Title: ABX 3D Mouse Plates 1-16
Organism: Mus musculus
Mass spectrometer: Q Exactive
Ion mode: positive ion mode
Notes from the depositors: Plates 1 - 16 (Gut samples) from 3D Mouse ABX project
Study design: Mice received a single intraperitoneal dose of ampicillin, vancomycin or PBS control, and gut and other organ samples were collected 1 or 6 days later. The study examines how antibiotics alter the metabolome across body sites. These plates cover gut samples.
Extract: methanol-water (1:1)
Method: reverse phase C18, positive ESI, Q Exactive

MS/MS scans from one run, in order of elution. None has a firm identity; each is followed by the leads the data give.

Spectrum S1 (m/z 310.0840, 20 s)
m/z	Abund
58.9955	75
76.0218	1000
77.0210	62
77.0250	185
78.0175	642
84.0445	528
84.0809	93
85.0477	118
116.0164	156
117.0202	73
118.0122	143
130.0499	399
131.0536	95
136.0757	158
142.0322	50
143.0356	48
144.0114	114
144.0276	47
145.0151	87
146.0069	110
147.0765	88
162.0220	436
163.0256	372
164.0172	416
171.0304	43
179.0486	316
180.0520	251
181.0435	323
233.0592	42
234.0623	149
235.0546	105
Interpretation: Low-mass fragments fit 136.0757 C8H10NO+, 130.0499 C5H8NO3+, 84.0809 C5H10N+, 84.0445 C4H6NO+. Possible markers: 136.0757 (tyrosine immonium), 84.0445 (glutamate or glutamine fragment).

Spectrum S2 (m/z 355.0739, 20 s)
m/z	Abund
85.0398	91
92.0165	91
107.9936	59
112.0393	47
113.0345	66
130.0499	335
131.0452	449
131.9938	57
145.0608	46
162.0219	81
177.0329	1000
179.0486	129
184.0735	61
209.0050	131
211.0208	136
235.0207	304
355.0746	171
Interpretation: Likely Cys-Gly disulfide, NC(CSSCC(N)C(=O)NCC(=O)O)C(=O)NCC(=O)O or a close isomer (C10H18N4O6S2, [M+H]+).
Peak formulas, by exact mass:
- 355.0746 = C10H19N4O6S2+ (precursor)
- 235.0207 = C7H11N2O3S2+ (loss of C3H8N2O3)
- 211.0208 = C5H11N2O3S2+ (loss of C5H8N2O3)
- 209.0050 = C5H9N2O3S2+ (loss of C5H10N2O3)
- 179.0486 = C5H11N2O3S+ (loss of C5H8N2O3S)
- 177.0329 = C5H9N2O3S+ (loss of C5H10N2O3S)
- 162.0219 = C5H8NO3S+ (loss of C5H11N3O3S)
- 145.0608 = C5H9N2O3+
- 131.0452 = C4H7N2O3+
- 130.0499 = C5H8NO3+
- 113.0345 = C4H5N2O2+
- 112.0393 = C5H6NO2+
- 92.0165 = C2H6NOS+
- 85.0398 = C3H5N2O+
Chance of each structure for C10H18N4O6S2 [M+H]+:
- 0.74 Cys-Gly disulfide, NC(CSSCC(N)C(=O)NCC(=O)O)C(=O)NCC(=O)O
- 0.26 not listed

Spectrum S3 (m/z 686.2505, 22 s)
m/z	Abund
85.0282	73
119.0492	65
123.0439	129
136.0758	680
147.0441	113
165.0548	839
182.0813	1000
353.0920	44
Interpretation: Tentative composition C26H41N5NaO15+. Another ion of the same compound would help confirm this.
Peak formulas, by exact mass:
- 182.0813 = C9H12NO3+
- 165.0548 = C9H9O3+
- 147.0441 = C9H7O2+
- 136.0758 = C8H10NO+
- 123.0439 = C7H7O2+
- 119.0492 = C8H7O+
- 85.0282 = C4H5O2+

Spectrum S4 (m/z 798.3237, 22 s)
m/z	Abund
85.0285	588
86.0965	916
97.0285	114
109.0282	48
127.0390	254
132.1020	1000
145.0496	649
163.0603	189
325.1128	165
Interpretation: Tentative composition C30H56NO23+.
Peak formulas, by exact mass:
- 325.1128 = C12H21O10+
- 163.0603 = C6H11O5+
- 145.0496 = C6H9O4+
- 132.1020 = C6H14NO2+
- 127.0390 = C6H7O3+
- 109.0282 = C6H5O2+
- 97.0285 = C5H5O2+
- 86.0965 = C5H12N+
- 85.0285 = C4H5O2+

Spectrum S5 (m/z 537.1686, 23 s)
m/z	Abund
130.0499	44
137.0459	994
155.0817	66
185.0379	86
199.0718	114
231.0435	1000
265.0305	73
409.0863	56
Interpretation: [2M+H]+ of C10H12N4O5, probably Inosine, O=c1nc[nH]c2c1ncn2C1OC(CO)C(O)C1O. Another ion of the same compound would help confirm this.
Peak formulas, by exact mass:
- 409.0863 = C13H13N8O8+ (loss of C7H12O2)
- 265.0305 = C7H9N2O9+
- 199.0718 = C8H11N2O4+
- 155.0817 = C7H11N2O2+
- 137.0459 = C5H5N4O+
- 130.0499 = C5H8NO3+

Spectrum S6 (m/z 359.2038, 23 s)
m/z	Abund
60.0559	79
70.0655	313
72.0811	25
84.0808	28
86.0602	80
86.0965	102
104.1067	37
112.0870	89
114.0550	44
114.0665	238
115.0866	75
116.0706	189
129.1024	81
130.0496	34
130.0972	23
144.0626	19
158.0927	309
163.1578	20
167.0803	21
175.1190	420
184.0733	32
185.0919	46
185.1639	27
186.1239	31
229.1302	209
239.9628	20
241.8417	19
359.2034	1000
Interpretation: Ion C14H27N6O5+, likely [M+H]+ of C14H26N6O5; structure open.
Peak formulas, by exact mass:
- 359.2034 = C14H27N6O5+ (precursor)
- 229.1302 = C9H17N4O3+ (loss of C5H10N2O2)
- 186.1239 = C8H16N3O2+ (loss of C6H11N3O3)
- 185.0919 = C8H13N2O3+ (loss of C6H14N4O2)
- 175.1190 = C6H15N4O2+ (loss of C8H12N2O3)
- 158.0927 = C6H12N3O2+
- 130.0972 = C5H12N3O+
- 130.0496 = C5H8NO3+
- 129.1024 = C6H13N2O+
- 116.0706 = C5H10NO2+
- 115.0866 = C5H11N2O+
- 114.0665 = C4H8N3O+
- 114.0550 = C5H8NO2+
- 112.0870 = C5H10N3+
- 104.1067 = C5H14NO+
- 86.0965 = C5H12N+
- 86.0602 = C4H8NO+
- 84.0808 = C5H10N+
- 72.0811 = C4H10N+
- 70.0655 = C4H8N+

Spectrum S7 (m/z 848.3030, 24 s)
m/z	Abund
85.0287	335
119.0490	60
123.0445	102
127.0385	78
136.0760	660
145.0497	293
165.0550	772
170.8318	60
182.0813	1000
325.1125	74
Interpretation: Tentative composition C33H54NO24+.
Peak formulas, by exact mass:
- 325.1125 = C12H21O10+
- 182.0813 = C9H12NO3+
- 165.0550 = C9H9O3+
- 145.0497 = C6H9O4+
- 136.0760 = C8H10NO+
- 127.0385 = C6H7O3+
- 123.0445 = C7H7O2+
- 119.0490 = C8H7O+
- 85.0287 = C4H5O2+

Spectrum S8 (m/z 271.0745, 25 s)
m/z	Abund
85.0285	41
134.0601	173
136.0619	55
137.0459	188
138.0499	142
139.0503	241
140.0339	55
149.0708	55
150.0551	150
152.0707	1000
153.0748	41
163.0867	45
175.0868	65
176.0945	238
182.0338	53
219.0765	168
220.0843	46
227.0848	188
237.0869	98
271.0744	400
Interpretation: Tentative composition C11H15N2O4S+.
Peak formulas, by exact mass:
- 271.0744 = C11H15N2O4S+ (precursor)
- 237.0869 = C11H13N2O4+ (loss of H2S)
- 227.0848 = C10H15N2O2S+ (loss of CO2)
- 219.0765 = C11H11N2O3+ (loss of H4OS)
- 176.0945 = C10H12N2O+•
- 175.0868 = C10H11N2O+ (loss of CH4O3S)
- 163.0867 = C9H11N2O+ (loss of C2H4O3S)
- 152.0707 = C8H10NO2+ (loss of C3H5NO2S)
- 150.0551 = C8H8NO2+ (loss of C3H7NO2S)
- 149.0708 = C8H9N2O+ (loss of C3H6O3S)
- 140.0339 = C6H6NO3+ (loss of C5H9NOS)
- 139.0503 = C6H7N2O2+ (loss of C5H8O2S)
- 138.0499 = C8H10S+•
- 134.0601 = C8H8NO+ (loss of C3H7NO3S)
- 85.0285 = C4H5O2+ (loss of C7H10N2O2S)
Chance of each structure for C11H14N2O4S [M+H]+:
- 0.50 Cc1ncc(CO)c(C2NC(C(=O)O)CS2)c1O
- 0.50 not listed
